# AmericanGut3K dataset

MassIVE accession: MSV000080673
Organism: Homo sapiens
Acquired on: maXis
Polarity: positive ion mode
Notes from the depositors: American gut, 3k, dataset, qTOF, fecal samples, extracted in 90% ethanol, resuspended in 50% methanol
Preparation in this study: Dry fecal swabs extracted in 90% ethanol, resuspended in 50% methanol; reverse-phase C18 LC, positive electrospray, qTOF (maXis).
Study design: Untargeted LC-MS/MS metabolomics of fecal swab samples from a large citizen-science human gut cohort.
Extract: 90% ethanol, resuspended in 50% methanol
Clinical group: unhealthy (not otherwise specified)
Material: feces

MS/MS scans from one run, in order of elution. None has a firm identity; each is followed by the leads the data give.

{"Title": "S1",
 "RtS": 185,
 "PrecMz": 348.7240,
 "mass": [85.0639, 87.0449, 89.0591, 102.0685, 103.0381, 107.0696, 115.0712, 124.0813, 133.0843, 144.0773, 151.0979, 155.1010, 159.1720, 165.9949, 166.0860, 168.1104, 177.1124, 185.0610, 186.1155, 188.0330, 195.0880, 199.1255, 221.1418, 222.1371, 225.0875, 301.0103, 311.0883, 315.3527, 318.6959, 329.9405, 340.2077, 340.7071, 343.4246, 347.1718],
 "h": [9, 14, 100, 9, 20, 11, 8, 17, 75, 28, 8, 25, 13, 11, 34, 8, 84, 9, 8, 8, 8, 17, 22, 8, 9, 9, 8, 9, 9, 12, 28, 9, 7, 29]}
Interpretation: Low-mass fragments fit 107.0696 C4H11O3+, 103.0381 C4H7O3+, 89.0591 C4H9O2+, 87.0449 C4H7O2+. Commonly read as 89.0591 (polyethylene glycol unit), though other structures fit.

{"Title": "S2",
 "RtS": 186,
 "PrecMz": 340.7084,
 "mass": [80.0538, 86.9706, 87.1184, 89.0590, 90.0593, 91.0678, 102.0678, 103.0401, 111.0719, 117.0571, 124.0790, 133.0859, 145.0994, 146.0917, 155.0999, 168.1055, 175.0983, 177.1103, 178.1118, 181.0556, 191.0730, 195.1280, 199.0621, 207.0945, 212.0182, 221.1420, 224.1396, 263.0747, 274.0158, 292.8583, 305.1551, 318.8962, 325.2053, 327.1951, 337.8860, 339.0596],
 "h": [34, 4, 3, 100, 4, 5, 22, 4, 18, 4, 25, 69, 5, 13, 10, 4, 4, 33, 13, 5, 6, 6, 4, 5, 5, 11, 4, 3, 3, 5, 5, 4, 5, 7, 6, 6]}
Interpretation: Low-mass fragments fit 133.0859 C6H13O3+, 89.0590 C4H9O2+. Commonly read as 133.0859 (polyethylene glycol unit), 89.0590 (polyethylene glycol unit), though other structures fit.

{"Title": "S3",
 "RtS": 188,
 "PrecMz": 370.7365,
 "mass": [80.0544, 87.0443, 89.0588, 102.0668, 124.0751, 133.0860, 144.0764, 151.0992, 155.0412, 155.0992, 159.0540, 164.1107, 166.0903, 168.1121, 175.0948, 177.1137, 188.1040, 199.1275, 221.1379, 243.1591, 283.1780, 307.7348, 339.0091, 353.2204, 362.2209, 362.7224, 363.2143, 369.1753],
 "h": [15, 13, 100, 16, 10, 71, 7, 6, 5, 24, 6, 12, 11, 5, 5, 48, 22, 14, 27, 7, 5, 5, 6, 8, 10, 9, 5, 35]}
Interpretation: Low-mass fragments fit 133.0860 C6H13O3+, 89.0588 C4H9O2+, 87.0443 C4H7O2+. Commonly read as 133.0860 (polyethylene glycol unit), 89.0588 (polyethylene glycol unit), though other structures fit.

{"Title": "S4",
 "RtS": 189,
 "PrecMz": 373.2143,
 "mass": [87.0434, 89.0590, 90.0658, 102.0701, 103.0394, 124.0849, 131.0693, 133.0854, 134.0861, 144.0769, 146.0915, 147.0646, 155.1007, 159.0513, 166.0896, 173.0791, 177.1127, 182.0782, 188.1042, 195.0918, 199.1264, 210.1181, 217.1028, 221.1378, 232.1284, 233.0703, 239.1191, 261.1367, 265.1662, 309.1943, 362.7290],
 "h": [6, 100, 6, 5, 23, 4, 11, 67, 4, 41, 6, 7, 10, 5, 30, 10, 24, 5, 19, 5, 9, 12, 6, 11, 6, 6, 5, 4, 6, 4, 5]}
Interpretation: Probably not a sample metabolite as such: magnesium adduct ion, MgC11H33N4O8+. (p = 0.58)

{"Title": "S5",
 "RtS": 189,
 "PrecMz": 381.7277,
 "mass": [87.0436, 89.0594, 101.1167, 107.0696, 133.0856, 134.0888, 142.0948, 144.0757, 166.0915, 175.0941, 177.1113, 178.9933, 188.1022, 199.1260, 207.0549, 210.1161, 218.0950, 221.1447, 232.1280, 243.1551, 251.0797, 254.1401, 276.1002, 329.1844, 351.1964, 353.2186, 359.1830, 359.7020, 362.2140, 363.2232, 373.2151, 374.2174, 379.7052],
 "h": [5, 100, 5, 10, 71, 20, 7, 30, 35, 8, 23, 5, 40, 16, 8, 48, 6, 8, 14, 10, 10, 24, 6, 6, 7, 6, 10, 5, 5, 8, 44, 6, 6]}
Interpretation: Low-mass fragments fit 144.0757 C5H10N3O2+, 107.0696 C4H11O3+, 89.0594 C4H9O2+, 87.0436 C4H7O2+. Commonly read as 89.0594 (polyethylene glycol unit), though other structures fit.

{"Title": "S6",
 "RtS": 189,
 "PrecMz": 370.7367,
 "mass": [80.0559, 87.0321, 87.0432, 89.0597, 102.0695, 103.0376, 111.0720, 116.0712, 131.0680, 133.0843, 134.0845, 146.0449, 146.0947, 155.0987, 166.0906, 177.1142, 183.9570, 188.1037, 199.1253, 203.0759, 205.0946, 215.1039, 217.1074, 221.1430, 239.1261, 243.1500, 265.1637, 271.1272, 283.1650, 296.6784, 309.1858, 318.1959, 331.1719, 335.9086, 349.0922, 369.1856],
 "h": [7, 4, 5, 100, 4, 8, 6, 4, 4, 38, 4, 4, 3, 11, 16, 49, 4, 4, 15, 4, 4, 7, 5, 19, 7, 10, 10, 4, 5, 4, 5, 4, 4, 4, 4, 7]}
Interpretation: Low-mass fragments fit 89.0597 C4H9O2+, 87.0432 C4H7O2+. Commonly read as 89.0597 (polyethylene glycol unit), though other structures fit.

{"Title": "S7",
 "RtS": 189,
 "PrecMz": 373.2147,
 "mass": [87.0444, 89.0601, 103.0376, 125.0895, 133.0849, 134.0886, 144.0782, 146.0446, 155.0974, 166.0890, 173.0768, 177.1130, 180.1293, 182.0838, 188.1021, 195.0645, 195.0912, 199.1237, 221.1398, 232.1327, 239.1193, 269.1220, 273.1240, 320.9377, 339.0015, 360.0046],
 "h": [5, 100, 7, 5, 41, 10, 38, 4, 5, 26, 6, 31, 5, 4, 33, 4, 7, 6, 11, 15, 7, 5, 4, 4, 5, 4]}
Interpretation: Probably not a sample metabolite as such: magnesium adduct ion, MgC11H33N4O8+. (p = 0.58)

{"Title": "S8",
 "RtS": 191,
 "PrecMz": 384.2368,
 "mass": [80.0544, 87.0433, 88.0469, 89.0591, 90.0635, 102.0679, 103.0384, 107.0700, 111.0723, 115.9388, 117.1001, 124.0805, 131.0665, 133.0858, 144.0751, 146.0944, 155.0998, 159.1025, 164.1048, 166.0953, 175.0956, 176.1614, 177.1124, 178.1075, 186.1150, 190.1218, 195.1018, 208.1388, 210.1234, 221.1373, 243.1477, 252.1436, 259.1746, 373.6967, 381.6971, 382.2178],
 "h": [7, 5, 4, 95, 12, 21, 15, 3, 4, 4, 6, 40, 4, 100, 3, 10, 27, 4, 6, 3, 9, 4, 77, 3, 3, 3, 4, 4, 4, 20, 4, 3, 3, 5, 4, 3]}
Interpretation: Ion formula probably C20H34NO6+. A better scan would help confirm this. (p = 0.82).
Fragment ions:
- m/z 221.1373 C10H21O5+ (loss of C10H13NO)
- m/z 175.0956 C8H15O4+
- m/z 133.0858 C6H13O3+
- m/z 103.0384 C4H7O3+
- m/z 89.0591 C4H9O2+
- m/z 87.0433 C4H7O2+

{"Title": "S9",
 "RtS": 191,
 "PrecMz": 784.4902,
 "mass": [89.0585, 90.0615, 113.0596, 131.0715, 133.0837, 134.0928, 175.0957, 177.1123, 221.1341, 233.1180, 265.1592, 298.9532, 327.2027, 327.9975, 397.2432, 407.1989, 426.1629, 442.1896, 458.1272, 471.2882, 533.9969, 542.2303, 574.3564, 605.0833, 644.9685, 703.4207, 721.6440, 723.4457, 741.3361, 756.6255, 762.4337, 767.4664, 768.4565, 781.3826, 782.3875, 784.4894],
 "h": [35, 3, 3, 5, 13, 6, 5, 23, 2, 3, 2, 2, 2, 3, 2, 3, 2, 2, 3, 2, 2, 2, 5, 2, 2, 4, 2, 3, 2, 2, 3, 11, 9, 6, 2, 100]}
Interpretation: Ion formula probably C34H74NO18+. Likely class: Organooxygen compounds. (p = 0.75).
Fragment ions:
- m/z 784.4894 C34H74NO18+ precursor
- m/z 768.4565 C33H70NO18+ (loss of CH4)
- m/z 767.4664 C34H71O18+ (loss of NH3)
- m/z 542.2303 C18H40NO17+
- m/z 407.1989 C29H27O2+
- m/z 397.2432 C18H37O9+
- m/z 327.9975 C4H10NO16+
- m/z 265.1592 C19H21O+
- m/z 233.1180 C14H17O3+
- m/z 175.0957 C8H15O4+
- m/z 113.0596 C6H9O2+
- m/z 89.0585 C4H9O2+

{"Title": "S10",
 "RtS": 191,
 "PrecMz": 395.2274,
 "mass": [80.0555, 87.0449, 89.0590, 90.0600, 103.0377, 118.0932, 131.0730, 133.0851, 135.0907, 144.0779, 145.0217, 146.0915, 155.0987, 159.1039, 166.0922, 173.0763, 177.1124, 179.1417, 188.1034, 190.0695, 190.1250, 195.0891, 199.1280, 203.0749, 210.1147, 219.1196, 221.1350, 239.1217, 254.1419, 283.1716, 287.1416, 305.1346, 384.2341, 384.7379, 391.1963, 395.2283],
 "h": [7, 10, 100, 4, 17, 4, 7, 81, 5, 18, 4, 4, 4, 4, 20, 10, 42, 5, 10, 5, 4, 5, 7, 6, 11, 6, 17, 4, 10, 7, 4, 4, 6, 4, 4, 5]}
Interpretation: Ion formula probably C18H35O9+. Another ion of the same compound would help confirm this. (p = 0.71).
Fragment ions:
- m/z 395.2283 C18H35O9+ precursor
- m/z 179.1417 C12H19O+
- m/z 133.0851 C6H13O3+
- m/z 103.0377 C4H7O3+
- m/z 89.0590 C4H9O2+
- m/z 87.0449 C4H7O2+

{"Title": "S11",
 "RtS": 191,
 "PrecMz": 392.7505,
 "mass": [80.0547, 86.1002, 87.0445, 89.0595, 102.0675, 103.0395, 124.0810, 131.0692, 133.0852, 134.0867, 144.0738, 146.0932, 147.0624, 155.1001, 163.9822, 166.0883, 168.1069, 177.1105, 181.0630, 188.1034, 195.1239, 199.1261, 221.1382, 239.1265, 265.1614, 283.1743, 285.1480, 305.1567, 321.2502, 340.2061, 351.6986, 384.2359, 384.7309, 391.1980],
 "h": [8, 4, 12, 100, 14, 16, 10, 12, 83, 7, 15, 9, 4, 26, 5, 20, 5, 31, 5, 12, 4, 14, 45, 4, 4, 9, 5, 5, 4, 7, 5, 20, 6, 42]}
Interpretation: Low-mass fragments fit 103.0395 C4H7O3+, 89.0595 C4H9O2+, 87.0445 C4H7O2+. Commonly read as 89.0595 (polyethylene glycol unit), though other structures fit.

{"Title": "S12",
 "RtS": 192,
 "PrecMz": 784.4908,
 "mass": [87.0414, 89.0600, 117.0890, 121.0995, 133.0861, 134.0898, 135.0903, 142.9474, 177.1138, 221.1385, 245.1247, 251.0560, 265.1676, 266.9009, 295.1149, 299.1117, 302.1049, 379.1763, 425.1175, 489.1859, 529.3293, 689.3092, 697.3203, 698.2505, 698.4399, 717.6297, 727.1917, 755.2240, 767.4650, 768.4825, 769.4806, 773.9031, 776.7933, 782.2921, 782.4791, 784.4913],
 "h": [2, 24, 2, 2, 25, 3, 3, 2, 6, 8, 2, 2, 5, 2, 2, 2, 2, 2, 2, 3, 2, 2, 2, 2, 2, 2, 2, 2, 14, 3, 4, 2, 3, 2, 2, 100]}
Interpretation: Ion formula probably C34H74NO18+. Likely class: Organooxygen compounds. (p = 0.75).
Fragment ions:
- m/z 784.4913 C34H74NO18+ precursor
- m/z 767.4650 C34H71O18+ (loss of NH3)
- m/z 299.1117 C14H19O7+
- m/z 265.1676 C15H23NO3+•
- m/z 251.0560 C12H11O6+
- m/z 221.1385 C10H21O5+
- m/z 133.0861 C6H13O3+
- m/z 89.0600 C4H9O2+

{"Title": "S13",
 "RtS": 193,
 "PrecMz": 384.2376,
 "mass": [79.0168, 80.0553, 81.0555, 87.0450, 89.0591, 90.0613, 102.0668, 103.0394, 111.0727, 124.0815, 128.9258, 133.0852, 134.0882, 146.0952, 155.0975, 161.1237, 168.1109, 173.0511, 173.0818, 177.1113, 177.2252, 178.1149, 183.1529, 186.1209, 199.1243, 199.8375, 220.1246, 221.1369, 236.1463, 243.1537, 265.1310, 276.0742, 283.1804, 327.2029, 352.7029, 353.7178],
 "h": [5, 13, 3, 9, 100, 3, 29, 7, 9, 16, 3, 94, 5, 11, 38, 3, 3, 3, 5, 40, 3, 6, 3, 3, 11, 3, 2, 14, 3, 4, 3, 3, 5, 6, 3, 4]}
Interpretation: Likely formula C20H33NO6 ([M+H]+, ion C20H34NO6+). A better scan would help confirm this. (p = 0.74).
Fragment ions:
- m/z 221.1369 C10H21O5+ (loss of C10H13NO)
- m/z 146.0952 C10H12N+
- m/z 133.0852 C6H13O3+
- m/z 103.0394 C4H7O3+
- m/z 89.0591 C4H9O2+
- m/z 79.0168 C5H3O+

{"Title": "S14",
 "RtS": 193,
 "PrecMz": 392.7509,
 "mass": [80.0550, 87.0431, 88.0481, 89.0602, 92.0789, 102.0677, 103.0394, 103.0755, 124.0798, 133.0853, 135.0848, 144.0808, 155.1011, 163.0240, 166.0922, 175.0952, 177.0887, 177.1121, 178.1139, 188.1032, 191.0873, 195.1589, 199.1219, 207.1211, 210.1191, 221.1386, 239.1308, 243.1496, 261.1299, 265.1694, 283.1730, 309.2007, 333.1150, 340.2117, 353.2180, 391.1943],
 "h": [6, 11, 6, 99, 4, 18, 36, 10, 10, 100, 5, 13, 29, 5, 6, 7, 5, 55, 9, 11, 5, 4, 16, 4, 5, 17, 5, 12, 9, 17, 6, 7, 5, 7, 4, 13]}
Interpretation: Low-mass fragments fit 144.0808 C10H10N+, 103.0755 C5H11O2+, 103.0394 C4H7O3+, 89.0602 C4H9O2+, 87.0431 C4H7O2+. Commonly read as 89.0602 (polyethylene glycol unit), though other structures fit.

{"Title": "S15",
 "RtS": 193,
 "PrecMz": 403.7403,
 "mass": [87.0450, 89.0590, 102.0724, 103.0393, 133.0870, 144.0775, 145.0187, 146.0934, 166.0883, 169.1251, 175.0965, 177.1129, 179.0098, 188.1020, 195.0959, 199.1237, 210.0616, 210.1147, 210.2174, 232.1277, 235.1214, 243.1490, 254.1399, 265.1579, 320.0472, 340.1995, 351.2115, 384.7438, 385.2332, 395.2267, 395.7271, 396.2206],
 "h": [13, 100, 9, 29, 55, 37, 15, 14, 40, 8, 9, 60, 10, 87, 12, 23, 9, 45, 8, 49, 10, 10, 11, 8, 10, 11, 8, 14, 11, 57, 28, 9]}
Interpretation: Low-mass fragments fit 103.0393 C4H7O3+, 89.0590 C4H9O2+. Commonly read as 89.0590 (polyethylene glycol unit), though other structures fit.

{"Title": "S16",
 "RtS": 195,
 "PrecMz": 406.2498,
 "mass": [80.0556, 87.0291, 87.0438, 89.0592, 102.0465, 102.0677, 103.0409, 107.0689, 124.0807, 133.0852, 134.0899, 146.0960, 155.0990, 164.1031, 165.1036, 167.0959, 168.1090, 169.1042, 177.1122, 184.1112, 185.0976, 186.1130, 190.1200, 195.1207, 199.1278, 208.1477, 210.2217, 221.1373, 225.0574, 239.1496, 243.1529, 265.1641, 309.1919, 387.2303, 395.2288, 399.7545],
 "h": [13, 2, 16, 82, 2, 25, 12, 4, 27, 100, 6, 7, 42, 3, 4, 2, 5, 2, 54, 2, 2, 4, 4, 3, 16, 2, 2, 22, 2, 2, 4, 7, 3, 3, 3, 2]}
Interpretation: Low-mass fragments fit 146.0960 C10H12N+, 89.0592 C4H9O2+, 87.0438 C4H7O2+. Commonly read as 89.0592 (polyethylene glycol unit), though other structures fit.
